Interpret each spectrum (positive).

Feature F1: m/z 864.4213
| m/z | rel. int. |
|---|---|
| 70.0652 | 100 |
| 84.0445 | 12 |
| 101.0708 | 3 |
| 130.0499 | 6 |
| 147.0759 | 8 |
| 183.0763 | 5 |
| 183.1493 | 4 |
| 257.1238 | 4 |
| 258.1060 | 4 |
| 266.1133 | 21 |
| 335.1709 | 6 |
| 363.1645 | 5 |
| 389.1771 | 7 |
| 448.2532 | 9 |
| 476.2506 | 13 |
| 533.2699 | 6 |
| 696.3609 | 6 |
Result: Ion formula probably C37H58N11O13+. Elutes at 224 s.
Peak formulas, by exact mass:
- 70.0652 C4H8N+
- 84.0445 C4H6NO+
- 130.0499 C5H8NO3+
- 147.0759 C5H11N2O3+
- 183.0763 C8H11N2O3+
- 266.1133 C12H16N3O4+
- 448.2532 C21H38NO9+

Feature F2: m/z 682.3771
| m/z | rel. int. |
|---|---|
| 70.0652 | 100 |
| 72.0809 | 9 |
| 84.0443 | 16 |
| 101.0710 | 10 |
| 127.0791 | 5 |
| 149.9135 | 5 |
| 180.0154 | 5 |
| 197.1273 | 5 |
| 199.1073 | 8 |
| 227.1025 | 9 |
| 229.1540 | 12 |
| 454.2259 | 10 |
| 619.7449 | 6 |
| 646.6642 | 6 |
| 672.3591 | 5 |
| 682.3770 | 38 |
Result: Ion C31H52N7O10+, likely [M+H]+ of C31H51N7O10; structure open. Elutes at 227 s.
Peak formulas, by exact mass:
- 70.0652 C4H8N+
- 72.0809 C4H10N+
- 84.0443 C4H6NO+
- 101.0710 C4H9N2O+
- 199.1073 C9H15N2O3+
- 227.1025 C10H15N2O4+
- 229.1540 C11H21N2O3+
- 454.2259 C15H32N7O9+
- 682.3770 C31H52N7O10+ (precursor)

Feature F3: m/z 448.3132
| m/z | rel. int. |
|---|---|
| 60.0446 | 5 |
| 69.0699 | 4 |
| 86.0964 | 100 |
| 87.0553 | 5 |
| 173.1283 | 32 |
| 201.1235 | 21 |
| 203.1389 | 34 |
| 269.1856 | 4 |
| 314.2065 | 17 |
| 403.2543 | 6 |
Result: Ion C20H42N5O6+, likely [M+NH4]+ of C20H38N4O6; structure open. Elutes at 233 s.
Peak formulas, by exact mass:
- 60.0446 C2H6NO+
- 69.0699 C5H9+
- 86.0964 C5H12N+
- 87.0553 C3H7N2O+
- 173.1283 C8H17N2O2+
- 201.1235 C9H17N2O3+
- 203.1389 C9H19N2O3+
- 269.1856 C14H25N2O3+
- 314.2065 C15H28N3O4+
- 403.2543 C18H35N4O6+

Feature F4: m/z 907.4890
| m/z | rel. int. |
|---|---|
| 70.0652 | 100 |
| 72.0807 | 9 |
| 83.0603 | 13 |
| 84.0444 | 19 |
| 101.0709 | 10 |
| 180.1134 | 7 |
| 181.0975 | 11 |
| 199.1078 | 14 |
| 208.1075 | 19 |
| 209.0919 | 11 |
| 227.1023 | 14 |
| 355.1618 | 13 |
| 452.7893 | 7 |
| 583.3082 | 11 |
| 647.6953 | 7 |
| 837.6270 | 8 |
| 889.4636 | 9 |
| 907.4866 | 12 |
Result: Ion C41H67N10O13+, likely [M+H]+ of C41H66N10O13; structure open. Elutes at 235 s.
Peak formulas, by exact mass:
- 70.0652 C4H8N+
- 72.0807 C4H10N+
- 83.0603 C4H7N2+
- 84.0444 C4H6NO+
- 101.0709 C4H9N2O+
- 180.1134 C9H14N3O+
- 181.0975 C9H13N2O2+
- 199.1078 C9H15N2O3+
- 208.1075 C10H14N3O2+
- 209.0919 C10H13N2O3+
- 227.1023 C10H15N2O4+
- 907.4866 C41H67N10O13+ (precursor)

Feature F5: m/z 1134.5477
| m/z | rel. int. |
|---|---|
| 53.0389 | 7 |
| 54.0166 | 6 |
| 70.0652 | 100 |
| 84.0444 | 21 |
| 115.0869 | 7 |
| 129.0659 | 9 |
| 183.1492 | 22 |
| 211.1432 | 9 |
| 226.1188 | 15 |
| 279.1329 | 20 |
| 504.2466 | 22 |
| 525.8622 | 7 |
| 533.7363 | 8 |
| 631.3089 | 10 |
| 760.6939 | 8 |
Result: Ion formula probably C54H76N11O16+. Elutes at 243 s.
Peak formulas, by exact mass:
- 53.0389 C4H5+
- 70.0652 C4H8N+
- 84.0444 C4H6NO+
- 115.0869 C5H11N2O+
- 129.0659 C5H9N2O2+
- 183.1492 C10H19N2O+
- 211.1432 C11H19N2O2+
- 226.1188 C10H16N3O3+

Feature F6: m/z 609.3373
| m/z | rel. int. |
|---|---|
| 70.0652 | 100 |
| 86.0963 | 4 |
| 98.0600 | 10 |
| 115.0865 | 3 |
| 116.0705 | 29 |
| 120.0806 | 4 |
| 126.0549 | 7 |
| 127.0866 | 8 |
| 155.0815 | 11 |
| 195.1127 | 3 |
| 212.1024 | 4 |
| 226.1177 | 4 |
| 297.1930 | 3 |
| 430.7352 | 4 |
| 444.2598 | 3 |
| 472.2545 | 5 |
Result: Small ions: 155.0815 C7H11N2O2+, 127.0866 C6H11N2O+, 126.0549 C6H8NO2+, 116.0705 C5H10NO2+, 98.0600 C5H8NO+, 70.0652 C4H8N+. Elutes at 262 s.

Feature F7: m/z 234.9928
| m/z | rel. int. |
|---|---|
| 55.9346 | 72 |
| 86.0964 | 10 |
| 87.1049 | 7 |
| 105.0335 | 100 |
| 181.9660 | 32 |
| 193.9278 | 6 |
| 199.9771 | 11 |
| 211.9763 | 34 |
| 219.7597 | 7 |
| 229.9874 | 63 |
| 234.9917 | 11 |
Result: Reads as inorganic or metal-containing ion. Elutes at 269 s.

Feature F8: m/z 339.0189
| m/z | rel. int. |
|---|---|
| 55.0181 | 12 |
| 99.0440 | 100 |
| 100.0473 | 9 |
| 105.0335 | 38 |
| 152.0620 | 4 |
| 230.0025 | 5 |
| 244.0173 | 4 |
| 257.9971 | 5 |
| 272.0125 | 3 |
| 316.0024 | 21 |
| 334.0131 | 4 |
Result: Small ions: 99.0440 C5H7O2+, 55.0181 C3H3O+. Elutes at 270 s.

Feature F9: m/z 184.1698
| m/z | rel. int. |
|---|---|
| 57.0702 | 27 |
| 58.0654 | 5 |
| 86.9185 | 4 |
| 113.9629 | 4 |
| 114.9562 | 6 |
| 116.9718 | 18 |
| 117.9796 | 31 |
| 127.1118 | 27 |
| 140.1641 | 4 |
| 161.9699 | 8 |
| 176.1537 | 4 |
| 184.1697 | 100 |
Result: Ion formula C11H22NO+; adduct and structure open. Elutes at 284 s.

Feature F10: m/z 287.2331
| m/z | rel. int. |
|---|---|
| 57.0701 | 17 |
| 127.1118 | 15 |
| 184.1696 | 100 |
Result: [M+H]+ of C15H30N2O3, probably carboxymethyl-dimethyl-[3-(octanoylamino)propyl]azanium, CCCCCCCC(=O)NCCC[N+](C)(C)CC(=O)[O-]. Elutes at 284 s.
Structure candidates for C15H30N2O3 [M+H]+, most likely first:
- carboxymethyl-dimethyl-[3-(octanoylamino)propyl]azanium, CCCCCCCC(=O)NCCC[N+](C)(C)CC(=O)[O-] (0.72)
- not listed (0.28)
Peak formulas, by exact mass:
- 57.0701 C4H9+ from *CCCC
- 127.1118 C8H15O+ from *C(=O)CCCCCCC
- 184.1696 C11H22NO+ from *CCCNC(=O)CCCCCCC

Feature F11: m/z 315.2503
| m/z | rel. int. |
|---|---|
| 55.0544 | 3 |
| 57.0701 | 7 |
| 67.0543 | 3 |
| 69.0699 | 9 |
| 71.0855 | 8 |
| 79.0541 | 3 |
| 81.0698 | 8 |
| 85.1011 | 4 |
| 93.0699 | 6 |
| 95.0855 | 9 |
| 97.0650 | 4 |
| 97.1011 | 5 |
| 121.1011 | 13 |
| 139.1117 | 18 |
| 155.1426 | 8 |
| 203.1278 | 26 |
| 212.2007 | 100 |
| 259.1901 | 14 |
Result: Small ions: 97.1011 C7H13+, 95.0855 C7H11+, 93.0699 C7H9+, 81.0698 C6H9+, 71.0855 C5H11+, 69.0699 C5H9+, 57.0701 C4H9+. Elutes at 330 s.

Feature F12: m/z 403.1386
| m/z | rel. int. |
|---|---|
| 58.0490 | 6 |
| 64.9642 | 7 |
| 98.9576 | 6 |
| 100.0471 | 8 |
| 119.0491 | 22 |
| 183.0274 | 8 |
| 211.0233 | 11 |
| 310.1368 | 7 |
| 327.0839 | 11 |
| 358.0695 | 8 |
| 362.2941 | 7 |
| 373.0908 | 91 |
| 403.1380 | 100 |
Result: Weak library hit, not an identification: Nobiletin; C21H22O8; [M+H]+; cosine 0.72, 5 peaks. Elutes at 365 s.

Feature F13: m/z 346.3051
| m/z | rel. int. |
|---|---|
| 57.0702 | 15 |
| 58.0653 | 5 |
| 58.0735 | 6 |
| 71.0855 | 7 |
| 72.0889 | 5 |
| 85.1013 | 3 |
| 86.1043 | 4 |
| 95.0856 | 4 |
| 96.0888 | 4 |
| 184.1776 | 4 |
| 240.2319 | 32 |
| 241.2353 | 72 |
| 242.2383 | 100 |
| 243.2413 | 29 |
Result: Small ions: 71.0855 C5H11+, 58.0653 C3H8N+, 57.0702 C4H9+. Elutes at 367 s.

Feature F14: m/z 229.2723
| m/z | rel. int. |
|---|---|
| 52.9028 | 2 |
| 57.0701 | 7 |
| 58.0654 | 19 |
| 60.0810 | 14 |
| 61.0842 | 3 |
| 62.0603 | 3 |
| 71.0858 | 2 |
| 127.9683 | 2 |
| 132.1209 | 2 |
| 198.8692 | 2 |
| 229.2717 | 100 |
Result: Unknown. Elutes at 372 s.

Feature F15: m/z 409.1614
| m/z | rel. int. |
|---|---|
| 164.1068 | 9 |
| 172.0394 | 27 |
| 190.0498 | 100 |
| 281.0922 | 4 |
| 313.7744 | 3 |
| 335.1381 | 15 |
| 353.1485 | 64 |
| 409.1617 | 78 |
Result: Ion formula C22H26NaO6+; adduct and structure open. This ion alone may not settle the call. Much of the strong signal is not assigned to this ion. Elutes at 375 s.

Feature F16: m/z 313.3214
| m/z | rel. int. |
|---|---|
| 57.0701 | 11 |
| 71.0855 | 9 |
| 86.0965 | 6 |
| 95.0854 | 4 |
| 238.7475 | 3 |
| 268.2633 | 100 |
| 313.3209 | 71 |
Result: Ion C19H41N2O+, likely [M+H]+ of C19H40N2O; structure open. Elutes at 388 s.
Structure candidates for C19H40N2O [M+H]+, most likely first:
- N-[3-(dimethylamino)propyl]tetradecanamide, CCCCCCCCCCCCCC(=O)NCCCN(C)C (0.13)
- not listed (0.87)
Peak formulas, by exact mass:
- 57.0701 C4H9+
- 71.0855 C5H11+
- 86.0965 C5H12N+
- 268.2633 C17H34NO+
- 313.3209 C19H41N2O+ (precursor)

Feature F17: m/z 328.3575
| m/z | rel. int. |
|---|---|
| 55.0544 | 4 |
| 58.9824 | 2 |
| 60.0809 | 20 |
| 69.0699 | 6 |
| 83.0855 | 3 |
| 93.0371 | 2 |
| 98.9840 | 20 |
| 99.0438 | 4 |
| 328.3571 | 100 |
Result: Ion C21H46NO+, likely [M]+ of C21H46NO; structure open. Elutes at 389 s.
Peak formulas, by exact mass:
- 55.0544 C4H7+
- 60.0809 C3H10N+
- 69.0699 C5H9+
- 83.0855 C6H11+
- 328.3571 C21H46NO+ (precursor)

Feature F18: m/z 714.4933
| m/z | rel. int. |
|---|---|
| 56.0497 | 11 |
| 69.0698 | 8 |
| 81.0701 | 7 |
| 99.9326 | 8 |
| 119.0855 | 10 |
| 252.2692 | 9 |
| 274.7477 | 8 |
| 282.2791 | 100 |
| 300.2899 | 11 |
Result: Tentative formulas, best first: C42H68NO8+, score 0.62. Top candidate: [M+H]+ of C42H67NO8. Assuming C42H68NO8+: assigned ions: 300.2899 C18H38NO2+, 282.2791 C18H36NO+, 252.2692 C17H34N+, 119.0855 C9H11+, 81.0701 C6H9+, 69.0698 C5H9+, 56.0497 C3H6N+. Elutes at 400 s.

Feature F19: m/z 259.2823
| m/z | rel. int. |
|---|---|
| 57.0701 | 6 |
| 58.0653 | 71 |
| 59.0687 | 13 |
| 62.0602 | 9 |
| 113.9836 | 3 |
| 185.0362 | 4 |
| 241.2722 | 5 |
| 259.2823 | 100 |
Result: Small ions: 58.0653 C3H8N+, 57.0701 C4H9+. Elutes at 403 s.

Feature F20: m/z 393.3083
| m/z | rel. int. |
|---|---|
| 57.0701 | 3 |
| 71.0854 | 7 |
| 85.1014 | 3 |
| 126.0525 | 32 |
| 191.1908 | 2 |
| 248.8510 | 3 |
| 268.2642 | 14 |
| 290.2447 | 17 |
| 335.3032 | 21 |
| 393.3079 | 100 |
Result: [M+Na]+ of C21H42N2O3; probably Myristamidopropyl betaine, CCCCCCCCCCCCCC(=O)NCCC[N+](C)(C)CC(=O)[O-] or a near isomer. Class: Carboxylic acids and derivatives. Elutes at 405 s.
Structure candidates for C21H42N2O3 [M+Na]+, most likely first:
- Myristamidopropyl betaine, CCCCCCCCCCCCCC(=O)NCCC[N+](C)(C)CC(=O)[O-] (0.73)
- not listed (0.27)
Peak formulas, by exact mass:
- 57.0701 C4H9+
- 71.0854 C5H11+
- 85.1014 C6H13+
- 126.0525 C4H9NNaO2+
- 268.2642 C17H34NO+
- 290.2447 C17H33NNaO+
- 335.3032 C19H40N2NaO+
- 393.3079 C21H42N2NaO3+ (precursor)

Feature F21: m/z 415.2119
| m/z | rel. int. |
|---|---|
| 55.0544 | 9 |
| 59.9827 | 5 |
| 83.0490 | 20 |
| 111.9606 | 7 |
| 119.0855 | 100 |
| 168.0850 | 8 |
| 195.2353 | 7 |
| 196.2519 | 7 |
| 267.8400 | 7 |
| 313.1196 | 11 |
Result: Ion formula probably C24H31O6+. Elutes at 426 s.
Structure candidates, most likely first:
- Schizandrin, COc1cc2c(c(OC)c1OC)-c1c(cc(OC)c(OC)c1OC)CC(C)(O)C(C)C2 as [M+H-H2O]+ (0.29)
- Dimethyldibenzylidene sorbitol, Cc1ccc(C2OC3COC(c4ccc(C)c(C)c4)OC3C(C(O)CO)O2)cc1C as [M+H]+ (0.04)
- not listed (0.67)
Peak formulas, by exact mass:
- 55.0544 C4H7+
- 83.0490 C5H7O+
- 119.0855 C9H11+

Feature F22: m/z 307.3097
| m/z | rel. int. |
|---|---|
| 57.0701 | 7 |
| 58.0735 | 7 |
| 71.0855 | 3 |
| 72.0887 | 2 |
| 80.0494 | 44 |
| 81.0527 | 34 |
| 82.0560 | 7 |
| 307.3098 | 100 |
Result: Small ions: 80.0494 C5H6N+, 71.0855 C5H11+, 57.0701 C4H9+. Elutes at 431 s.

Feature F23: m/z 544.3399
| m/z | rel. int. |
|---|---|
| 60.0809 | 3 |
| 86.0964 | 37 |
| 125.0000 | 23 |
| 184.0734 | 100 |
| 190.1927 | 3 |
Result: Probably LPC 20:4, C28H50NO7P, as [M+H]+. Elutes at 433 s.
Peak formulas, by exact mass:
- 86.0964 C5H12N+
- 125.0000 C2H6O4P+
- 184.0734 C5H15NO4P+

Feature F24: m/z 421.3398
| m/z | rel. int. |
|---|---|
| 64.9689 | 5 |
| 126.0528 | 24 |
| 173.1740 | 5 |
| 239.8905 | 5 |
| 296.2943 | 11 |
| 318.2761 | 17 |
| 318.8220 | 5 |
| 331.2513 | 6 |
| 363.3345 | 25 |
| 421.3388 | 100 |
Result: [M+Na]+ of C23H46N2O3; probably pendecamaine, CCCCCCCCCCCCCCCC(=O)NCCC[N+](C)(C)CC(=O)[O-] or a near isomer. Elutes at 442 s.
Structure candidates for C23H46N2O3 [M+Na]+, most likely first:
- pendecamaine, CCCCCCCCCCCCCCCC(=O)NCCC[N+](C)(C)CC(=O)[O-] (0.76)
- not listed (0.24)
Peak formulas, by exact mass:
- 126.0528 C4H9NNaO2+
- 296.2943 C19H38NO+
- 318.2761 C19H37NNaO+
- 363.3345 C21H44N2NaO+
- 421.3388 C23H46N2NaO3+ (precursor)

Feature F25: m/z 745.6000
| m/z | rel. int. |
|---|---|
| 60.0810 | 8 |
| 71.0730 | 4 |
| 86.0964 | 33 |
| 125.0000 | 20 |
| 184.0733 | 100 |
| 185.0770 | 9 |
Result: Small ions: 86.0964 C5H12N+, 60.0810 C3H10N+. Elutes at 461 s.

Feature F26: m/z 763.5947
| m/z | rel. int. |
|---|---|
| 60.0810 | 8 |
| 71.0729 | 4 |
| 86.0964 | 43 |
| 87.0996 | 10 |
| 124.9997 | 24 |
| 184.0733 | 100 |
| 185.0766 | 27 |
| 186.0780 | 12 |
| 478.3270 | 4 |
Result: Ion formula probably C41H84N2O8P+. Elutes at 482 s.
Peak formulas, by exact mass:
- 60.0810 C3H10N+
- 86.0964 C5H12N+
- 124.9997 C2H6O4P+
- 184.0733 C5H15NO4P+

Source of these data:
Sample origin: Homo sapiens
Mass spectrometer: Q Exactive
Sample: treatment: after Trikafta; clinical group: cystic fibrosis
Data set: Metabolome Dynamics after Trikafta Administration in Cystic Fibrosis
